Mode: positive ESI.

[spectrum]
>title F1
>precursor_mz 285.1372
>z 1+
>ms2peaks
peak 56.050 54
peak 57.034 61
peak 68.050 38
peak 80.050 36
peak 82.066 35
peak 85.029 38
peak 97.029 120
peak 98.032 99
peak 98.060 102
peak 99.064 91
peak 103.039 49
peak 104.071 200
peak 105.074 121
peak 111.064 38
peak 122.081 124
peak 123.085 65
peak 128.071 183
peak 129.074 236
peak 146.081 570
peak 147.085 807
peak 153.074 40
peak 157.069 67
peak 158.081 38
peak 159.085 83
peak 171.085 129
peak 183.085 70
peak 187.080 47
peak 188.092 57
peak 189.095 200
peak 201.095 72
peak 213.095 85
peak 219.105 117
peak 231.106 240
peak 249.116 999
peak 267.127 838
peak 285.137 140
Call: Ion formula probably C10H22NO8+. The selected precursor is its M+1 isotope peak. RT 0.3 min.

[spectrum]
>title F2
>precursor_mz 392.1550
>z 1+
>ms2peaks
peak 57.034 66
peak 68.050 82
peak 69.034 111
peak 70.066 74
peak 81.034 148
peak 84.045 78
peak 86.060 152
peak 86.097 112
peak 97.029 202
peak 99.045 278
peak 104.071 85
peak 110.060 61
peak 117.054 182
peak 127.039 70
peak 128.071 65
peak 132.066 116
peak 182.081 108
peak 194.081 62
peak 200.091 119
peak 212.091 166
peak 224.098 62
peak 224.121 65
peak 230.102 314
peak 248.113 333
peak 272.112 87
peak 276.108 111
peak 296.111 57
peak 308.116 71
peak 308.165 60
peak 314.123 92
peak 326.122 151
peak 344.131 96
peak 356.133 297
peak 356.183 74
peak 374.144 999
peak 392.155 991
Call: Ion formula probably C16H26NO10+. RT 0.4 min.
Fragment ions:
- 57.034 C3H5O+
- 68.050 C4H6N+
- 69.034 C4H5O+
- 70.066 C4H8N+
- 81.034 C5H5O+
- 84.045 C4H6NO+
- 86.060 C4H8NO+
- 86.097 C5H12N+
- 97.029 C5H5O2+
- 99.045 C5H7O2+
- 104.071 C4H10NO2+
- 110.060 C6H8NO+
- 117.054 C5H9O3+
- 127.039 C6H7O3+
- 128.071 C6H10NO2+
- 132.066 C5H10NO3+
- 182.081 C9H12NO3+
- 194.081 C10H12NO3+
- 200.091 C9H14NO4+
- 212.091 C10H14NO4+
- 248.113 C10H18NO6+
- 276.108 C11H18NO7+
- 314.123 C14H20NO7+ (C2H6O3 lost)
- 374.144 C16H24NO9+ (H2O lost)
- 392.155 precursor

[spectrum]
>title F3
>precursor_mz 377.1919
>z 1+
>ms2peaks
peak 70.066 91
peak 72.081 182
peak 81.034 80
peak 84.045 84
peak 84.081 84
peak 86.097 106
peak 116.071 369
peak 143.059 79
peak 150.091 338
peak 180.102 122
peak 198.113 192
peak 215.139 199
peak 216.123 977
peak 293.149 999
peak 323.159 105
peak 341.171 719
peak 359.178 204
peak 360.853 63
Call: Ion C16H29N2O8+, likely [M+H]+ of C16H28N2O8; structure open. Class: Carboxylic acids and derivatives. RT 0.4 min.
Fragment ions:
- 70.066 C4H8N+
- 72.081 C4H10N+
- 81.034 C5H5O+
- 84.045 C4H6NO+
- 84.081 C5H10N+
- 86.097 C5H12N+
- 116.071 C5H10NO2+
- 150.091 C9H12NO+
- 180.102 C10H14NO2+
- 198.113 C10H16NO3+
- 215.139 C10H19N2O3+
- 216.123 C10H18NO4+
- 341.171 C16H25N2O6+ (2 H2O lost)
Candidates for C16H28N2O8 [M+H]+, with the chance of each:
- CC(C)C(NCC(=O)C(O)C(O)C(O)CO)C(=O)N1CCCC1C(=O)O (in silico): 0.09
- CC(C)C(NCC1(O)OC(CO)C(O)C1O)C(=O)N1CCCC1C(=O)O (in silico): 0.05
- none of these: 0.86

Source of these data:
Listed for the study as a whole: Botrytis cinerea, Bacillus subtilis
MS platform: Q Exactive HF
Sample: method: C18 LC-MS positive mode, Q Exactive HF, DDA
Project: Botrytis-Bacillus - Interaction
Accession: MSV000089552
